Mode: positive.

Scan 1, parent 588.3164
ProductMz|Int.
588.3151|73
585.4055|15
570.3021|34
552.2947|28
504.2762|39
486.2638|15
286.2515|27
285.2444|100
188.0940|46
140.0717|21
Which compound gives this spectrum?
Ranked ion formulas (unconfirmed): C30H47NNaO9+, score 0.24. Neutral losses: H2O to 570.3021, 2 H2O to 552.2947. Elutes at 387 s.

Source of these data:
Organism: Mus musculus
Acquired on: maXis
Study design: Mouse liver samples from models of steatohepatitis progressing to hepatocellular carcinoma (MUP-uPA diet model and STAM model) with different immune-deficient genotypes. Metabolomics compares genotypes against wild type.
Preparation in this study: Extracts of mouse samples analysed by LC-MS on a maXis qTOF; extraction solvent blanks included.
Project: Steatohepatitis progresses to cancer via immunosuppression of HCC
Tags: HCC, NAFLD, NASH
Accession: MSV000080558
